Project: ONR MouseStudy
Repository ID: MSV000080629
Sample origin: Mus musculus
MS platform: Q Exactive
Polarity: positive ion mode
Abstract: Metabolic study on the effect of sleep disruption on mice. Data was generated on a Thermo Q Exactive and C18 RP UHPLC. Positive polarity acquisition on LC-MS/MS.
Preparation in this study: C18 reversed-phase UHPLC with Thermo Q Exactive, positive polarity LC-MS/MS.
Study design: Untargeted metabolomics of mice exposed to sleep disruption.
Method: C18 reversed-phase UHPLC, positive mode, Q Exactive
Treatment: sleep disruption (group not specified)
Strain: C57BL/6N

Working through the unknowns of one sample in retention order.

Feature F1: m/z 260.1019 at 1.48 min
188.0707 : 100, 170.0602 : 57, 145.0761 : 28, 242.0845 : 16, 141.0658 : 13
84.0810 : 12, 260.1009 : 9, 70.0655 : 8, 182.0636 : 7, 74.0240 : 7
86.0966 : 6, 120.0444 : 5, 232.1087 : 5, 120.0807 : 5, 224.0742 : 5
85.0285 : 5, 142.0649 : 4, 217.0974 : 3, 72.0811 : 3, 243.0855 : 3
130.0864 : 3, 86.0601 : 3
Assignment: Tentative composition C13H14N3O3+. A better scan would help confirm this. Confidence 0.88.

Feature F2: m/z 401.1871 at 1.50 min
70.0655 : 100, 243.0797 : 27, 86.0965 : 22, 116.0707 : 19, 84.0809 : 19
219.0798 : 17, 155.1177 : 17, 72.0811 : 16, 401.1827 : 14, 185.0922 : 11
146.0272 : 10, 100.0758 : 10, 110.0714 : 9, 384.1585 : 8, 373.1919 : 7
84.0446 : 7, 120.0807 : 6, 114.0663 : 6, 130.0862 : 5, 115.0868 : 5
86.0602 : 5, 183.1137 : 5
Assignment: Ranked ion formulas (unconfirmed): C25H25N2O3+ (88% of fragment height). Low-mass fragments fit 120.0807 C8H10N+, 116.0707 C5H10NO2+, 100.0758 C5H10NO+, 86.0965 C5H12N+, 84.0809 C5H10N+, 84.0446 C4H6NO+, 72.0811 C4H10N+, 70.0655 C4H8N+. Possible markers: 86.0965 (leucine or isoleucine immonium), 84.0809 (lysine or pipecolate immonium), 70.0655 (proline immonium).

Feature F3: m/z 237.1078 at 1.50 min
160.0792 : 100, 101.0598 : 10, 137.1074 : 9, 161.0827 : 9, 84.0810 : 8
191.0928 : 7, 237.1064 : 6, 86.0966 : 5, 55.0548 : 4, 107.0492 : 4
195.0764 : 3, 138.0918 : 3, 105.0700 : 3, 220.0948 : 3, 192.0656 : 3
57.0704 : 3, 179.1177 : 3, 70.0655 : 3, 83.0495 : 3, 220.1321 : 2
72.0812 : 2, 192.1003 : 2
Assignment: Low-mass fragments fit 101.0598 C5H9O2+.

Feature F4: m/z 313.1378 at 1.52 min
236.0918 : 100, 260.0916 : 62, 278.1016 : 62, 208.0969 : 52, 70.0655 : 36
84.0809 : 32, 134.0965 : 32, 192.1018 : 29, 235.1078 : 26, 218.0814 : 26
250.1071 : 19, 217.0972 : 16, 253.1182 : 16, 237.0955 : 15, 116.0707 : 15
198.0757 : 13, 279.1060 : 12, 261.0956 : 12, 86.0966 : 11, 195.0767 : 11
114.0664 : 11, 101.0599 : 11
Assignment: Main product ions: 260.0916 C14H14NO4+, 236.0918 C12H14NO4+. C14H21N2O6+; most likely C14H20N2O6 as [M+H]+. No structure assigned. Confidence 0.81.

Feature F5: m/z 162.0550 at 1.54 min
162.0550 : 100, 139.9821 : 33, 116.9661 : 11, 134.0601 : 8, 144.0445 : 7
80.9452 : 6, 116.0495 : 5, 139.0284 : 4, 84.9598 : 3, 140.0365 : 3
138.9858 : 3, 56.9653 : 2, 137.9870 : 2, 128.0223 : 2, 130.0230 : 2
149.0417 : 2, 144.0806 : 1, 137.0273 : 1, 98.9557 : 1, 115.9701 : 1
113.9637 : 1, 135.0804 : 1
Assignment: Fragment formulas: 144.0445 C9H6NO+, 134.0601 C8H8NO+, 116.0495 C8H6N+. C9H8NO2+; most likely C9H7NO2 as [M+H]+. No structure assigned.

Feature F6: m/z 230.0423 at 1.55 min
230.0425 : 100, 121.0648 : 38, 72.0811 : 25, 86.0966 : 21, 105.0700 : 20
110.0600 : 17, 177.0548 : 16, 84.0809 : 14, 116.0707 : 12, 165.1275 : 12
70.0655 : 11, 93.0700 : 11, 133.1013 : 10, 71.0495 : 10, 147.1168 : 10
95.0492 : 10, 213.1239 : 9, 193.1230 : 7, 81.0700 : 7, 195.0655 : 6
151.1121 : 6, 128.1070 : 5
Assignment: Tentative composition C10H9NNaO4+. Another ion of the same compound would help confirm this.

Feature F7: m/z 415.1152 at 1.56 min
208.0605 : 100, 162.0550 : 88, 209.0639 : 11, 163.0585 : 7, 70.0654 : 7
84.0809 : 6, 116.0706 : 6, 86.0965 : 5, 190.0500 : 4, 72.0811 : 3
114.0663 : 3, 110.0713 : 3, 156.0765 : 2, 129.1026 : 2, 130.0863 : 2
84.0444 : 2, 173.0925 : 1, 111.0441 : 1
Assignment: Fragment formulas: 208.0605 C10H10NO4+, 162.0550 C9H8NO2+, 70.0654 C4H8N+. Tentative composition C20H19N2O8+. Confidence 0.71.

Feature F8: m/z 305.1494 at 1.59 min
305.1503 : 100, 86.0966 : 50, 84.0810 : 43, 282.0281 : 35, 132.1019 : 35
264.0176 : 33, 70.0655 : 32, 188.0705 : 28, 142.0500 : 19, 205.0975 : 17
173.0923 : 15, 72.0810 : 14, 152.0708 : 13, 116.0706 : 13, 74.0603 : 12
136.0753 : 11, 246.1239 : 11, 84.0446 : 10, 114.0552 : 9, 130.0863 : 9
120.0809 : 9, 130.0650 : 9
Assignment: Tentative composition C16H21N2O4+. Another ion of the same compound would help confirm this. Confidence 0.56.

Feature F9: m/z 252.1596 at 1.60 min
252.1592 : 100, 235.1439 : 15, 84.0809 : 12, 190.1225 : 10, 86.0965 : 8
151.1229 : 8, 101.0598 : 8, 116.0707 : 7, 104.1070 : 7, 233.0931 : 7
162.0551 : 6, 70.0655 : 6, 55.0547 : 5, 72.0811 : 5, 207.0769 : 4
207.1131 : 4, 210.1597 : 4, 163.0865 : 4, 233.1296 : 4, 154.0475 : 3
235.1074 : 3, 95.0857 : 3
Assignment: Tentative composition C14H22NO3+. Confidence 0.62.

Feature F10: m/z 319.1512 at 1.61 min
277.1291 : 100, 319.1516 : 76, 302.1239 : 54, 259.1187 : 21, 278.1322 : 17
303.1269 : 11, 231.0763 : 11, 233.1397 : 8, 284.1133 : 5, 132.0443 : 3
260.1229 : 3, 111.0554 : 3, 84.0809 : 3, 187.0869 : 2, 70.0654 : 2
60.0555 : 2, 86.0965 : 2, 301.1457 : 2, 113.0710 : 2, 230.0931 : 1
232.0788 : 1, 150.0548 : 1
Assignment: Peaks explained: 302.1239 C14H16N5O3+, 277.1291 C13H17N4O3+, 259.1187 C13H15N4O2+. Tentative composition C14H19N6O3+. Confidence 0.77.

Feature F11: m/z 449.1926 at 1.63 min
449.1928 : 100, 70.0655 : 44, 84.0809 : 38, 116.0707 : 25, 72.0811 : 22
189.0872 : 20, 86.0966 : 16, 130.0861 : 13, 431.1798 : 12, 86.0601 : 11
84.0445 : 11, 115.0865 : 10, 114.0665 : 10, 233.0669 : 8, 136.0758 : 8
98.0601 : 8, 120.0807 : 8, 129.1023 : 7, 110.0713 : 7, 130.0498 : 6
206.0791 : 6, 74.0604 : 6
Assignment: Ranked ion formulas (unconfirmed): C23H25N6O4+ (95% of fragment height). Low-mass fragments fit 116.0707 C5H10NO2+, 115.0865 C5H11N2O+, 86.0966 C5H12N+, 86.0601 C4H8NO+, 84.0809 C5H10N+, 84.0445 C4H6NO+, 72.0811 C4H10N+, 70.0655 C4H8N+. Possible markers: 86.0966 (leucine or isoleucine immonium), 84.0809 (lysine or pipecolate immonium), 84.0445 (glutamate or glutamine fragment).

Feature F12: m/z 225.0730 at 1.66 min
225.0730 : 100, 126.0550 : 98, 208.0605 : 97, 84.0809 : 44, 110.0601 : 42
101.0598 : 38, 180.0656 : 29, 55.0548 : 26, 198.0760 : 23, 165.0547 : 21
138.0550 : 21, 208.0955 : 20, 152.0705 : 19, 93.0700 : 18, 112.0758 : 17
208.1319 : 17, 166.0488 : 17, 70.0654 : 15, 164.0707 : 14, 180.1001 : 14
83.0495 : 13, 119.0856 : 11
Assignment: Low-mass fragments fit 101.0598 C5H9O2+, 93.0700 C7H9+, 83.0495 C5H7O+, 55.0548 C4H7+.

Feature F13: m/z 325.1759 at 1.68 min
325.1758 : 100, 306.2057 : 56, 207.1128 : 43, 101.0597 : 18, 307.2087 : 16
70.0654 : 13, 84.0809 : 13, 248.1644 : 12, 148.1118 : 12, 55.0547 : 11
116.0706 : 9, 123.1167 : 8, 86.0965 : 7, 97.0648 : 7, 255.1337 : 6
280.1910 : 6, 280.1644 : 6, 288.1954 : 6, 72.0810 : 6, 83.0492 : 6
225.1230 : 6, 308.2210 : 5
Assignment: Low-mass fragments fit 148.1118 C10H14N+, 123.1167 C9H15+, 116.0706 C5H10NO2+, 86.0965 C5H12N+, 84.0809 C5H10N+, 72.0810 C4H10N+, 70.0654 C4H8N+, 55.0547 C4H7+. Possible markers: 84.0809 (lysine or pipecolate immonium), 70.0654 (proline immonium).

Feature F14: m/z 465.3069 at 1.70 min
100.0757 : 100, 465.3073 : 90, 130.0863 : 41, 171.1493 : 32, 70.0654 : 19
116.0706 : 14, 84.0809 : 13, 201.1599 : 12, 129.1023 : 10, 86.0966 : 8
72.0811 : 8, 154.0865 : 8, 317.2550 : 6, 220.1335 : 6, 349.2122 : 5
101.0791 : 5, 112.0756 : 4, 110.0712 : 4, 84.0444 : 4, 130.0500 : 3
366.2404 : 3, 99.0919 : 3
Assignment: Fragment formulas: 171.1493 C9H19N2O+, 130.0863 C6H12NO2+, 116.0706 C5H10NO2+, 100.0757 C5H10NO+, 84.0809 C5H10N+, 70.0654 C4H8N+. C24H41N4O5+; most likely C24H40N4O5 as [M+H]+. No structure assigned. Confidence 0.75.
Possible structures for C24H40N4O5 [M+H]+ (probability): CC(=O)NCCCNCCCCN(CCCNC(=O)C(C)O)C(=O)CCc1ccc(O)cc1 (in silico) (11%); something else (89%)

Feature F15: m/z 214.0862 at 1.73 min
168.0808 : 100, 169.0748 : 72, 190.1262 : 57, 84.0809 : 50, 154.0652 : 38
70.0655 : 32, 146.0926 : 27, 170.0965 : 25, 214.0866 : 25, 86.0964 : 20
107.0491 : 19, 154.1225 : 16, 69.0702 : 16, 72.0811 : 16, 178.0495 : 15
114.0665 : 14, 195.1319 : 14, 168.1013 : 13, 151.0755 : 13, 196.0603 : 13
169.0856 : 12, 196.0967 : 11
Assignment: Composition C13H12NO2+; not identified further. Another ion of the same compound would help confirm this.
